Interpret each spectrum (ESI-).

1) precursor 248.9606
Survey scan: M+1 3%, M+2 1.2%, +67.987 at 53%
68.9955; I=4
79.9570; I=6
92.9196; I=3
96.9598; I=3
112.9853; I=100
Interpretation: Reads as inorganic or metal-containing ion. This scan alone may not settle the call. (p = 0.78). Observed at 9.1 min. Collision energy 35.

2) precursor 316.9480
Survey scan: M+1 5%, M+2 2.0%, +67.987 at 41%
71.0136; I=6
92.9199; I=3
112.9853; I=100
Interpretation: Reads as inorganic or metal-containing ion. (p = 0.80). Observed at 9.1 min. Collision energy 35.

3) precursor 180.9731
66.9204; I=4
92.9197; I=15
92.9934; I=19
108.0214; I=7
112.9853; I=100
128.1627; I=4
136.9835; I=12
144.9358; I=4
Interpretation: [M-H+HCOONa]- of C2HF3O2, probably Trifluoroacetic acid, O=C(O)C(F)(F)F. This ion alone may not settle the call. (p = 0.75) The spectrum may be mixed. Observed at 9.1 min. Collision energy 35.
Peak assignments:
- 112.9853: C2F3O2-
- 136.9835: C2HF3NaO2-

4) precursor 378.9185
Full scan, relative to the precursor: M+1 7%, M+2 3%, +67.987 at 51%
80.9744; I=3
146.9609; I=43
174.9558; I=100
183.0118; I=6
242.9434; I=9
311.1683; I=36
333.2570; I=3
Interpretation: Reads as inorganic or metal-containing ion. (p = 0.80). Observed at 9.2 min. Collision energy 35.

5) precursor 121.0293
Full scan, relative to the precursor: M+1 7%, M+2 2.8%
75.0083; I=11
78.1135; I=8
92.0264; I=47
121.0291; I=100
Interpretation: Tentative composition C7H5O2-. (p = 0.54). Observed at 9.2 min. Collision energy 35.
Peak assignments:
- 92.0264: C6H4O-•
- 121.0291: C7H5O2- precursor

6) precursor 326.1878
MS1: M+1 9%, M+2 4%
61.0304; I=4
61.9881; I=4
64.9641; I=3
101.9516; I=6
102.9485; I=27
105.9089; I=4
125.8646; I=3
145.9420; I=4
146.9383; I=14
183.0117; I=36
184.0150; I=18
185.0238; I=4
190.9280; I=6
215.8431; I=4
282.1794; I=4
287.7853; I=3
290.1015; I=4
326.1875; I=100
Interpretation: Ion formula C18H29O3S-; adduct and structure open. The selected precursor is its M+1 isotope peak. Observed at 9.2 min. Collision energy 35.

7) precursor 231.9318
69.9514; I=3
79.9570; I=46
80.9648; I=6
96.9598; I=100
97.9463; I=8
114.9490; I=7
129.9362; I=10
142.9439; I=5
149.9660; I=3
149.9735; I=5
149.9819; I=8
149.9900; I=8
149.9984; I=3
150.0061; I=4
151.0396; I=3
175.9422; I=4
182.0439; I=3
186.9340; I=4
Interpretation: Reads as inorganic or metal-containing ion. (p = 0.80) The spectrum may be mixed. Observed at 9.2 min. Collision energy 35.

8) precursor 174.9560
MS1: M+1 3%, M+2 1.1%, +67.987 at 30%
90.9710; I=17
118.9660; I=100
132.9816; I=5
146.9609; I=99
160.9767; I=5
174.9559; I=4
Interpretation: Reads as calcium adduct ion (CaC3H3O6-). (p = 0.89). Observed at 9.2 min. Collision energy 35.

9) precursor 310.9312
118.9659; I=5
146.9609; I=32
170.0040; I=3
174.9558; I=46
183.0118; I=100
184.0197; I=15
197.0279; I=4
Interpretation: Reads as inorganic or metal-containing ion. This scan alone may not settle the call. (p = 0.78) The spectrum may be mixed. Observed at 9.2 min. Collision energy 35.

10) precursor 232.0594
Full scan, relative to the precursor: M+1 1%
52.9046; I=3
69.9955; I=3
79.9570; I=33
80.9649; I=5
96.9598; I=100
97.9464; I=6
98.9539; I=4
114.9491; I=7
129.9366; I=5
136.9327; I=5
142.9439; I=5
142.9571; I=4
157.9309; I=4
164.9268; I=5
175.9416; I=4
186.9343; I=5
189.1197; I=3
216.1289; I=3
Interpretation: Reads as inorganic or metal-containing ion. (p = 0.80). Observed at 9.2 min. Collision energy 35.

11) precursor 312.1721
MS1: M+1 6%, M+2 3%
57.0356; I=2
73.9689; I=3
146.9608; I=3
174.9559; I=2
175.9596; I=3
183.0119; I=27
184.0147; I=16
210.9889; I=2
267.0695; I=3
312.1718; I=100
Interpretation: Likely formula C17H28O3S ([M-H]-, ion C17H27O3S-). The selected precursor is its M+1 isotope peak. (p = 0.93). Observed at 9.2 min. Collision energy 35.

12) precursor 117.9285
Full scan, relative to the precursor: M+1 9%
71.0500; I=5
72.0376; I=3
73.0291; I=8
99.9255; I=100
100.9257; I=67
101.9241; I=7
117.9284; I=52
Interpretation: Reads as inorganic or metal-containing ion. (p = 0.80). Observed at 9.2 min. Collision energy 35.

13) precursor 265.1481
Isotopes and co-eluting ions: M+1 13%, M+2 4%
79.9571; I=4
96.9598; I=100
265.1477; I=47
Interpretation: Likely Dodecyl sulfate, CCCCCCCCCCCCOS(=O)(=O)O or a close isomer (C12H26O4S, [M-H]-). (p = 0.74). Observed at 9.2 min. Collision energy 35.
Chance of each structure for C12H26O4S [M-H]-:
- Dodecyl sulfate, CCCCCCCCCCCCOS(=O)(=O)O, p=0.74
- other, p=0.26
Peak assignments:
- 96.9598: HO4S-
- 265.1477: C12H25O4S- precursor

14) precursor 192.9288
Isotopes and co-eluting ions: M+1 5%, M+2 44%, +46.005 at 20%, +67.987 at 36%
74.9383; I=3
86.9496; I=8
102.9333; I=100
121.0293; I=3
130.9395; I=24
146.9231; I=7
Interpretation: Reads as inorganic or metal-containing ion. (p = 0.80). Observed at 9.2 min. Collision energy 35.

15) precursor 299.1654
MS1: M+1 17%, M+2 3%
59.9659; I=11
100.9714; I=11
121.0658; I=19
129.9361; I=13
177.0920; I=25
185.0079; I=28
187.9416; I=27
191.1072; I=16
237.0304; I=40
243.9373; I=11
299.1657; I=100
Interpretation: Tentative composition C19H23O3-. Observed at 9.2 min. Collision energy 35.

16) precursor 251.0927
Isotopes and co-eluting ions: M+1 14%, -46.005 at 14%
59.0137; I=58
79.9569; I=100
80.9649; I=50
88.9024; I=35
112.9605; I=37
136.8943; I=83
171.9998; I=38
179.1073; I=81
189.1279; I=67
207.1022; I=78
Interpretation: Ion formula C13H15O5-; adduct and structure open. This scan alone may not settle the call. Much of the strong signal is not assigned to this ion. Observed at 9.2 min. Collision energy 35.

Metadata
Species: Homo sapiens
Mass spectrometer: Thermo Fusion Tribrid Orbitrap
Study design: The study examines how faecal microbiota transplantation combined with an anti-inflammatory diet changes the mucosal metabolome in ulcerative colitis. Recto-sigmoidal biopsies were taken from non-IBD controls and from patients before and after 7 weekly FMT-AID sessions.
Sample metadata: clinical group: ulcerative colitis; treatment: before FMT-AID; material: colon biopsy; factor: Pre-FMT; chromatography: Reversed phase; ACQUITY UPLC CSH C18 (100 x 1 mm, 1.7 um)
Study: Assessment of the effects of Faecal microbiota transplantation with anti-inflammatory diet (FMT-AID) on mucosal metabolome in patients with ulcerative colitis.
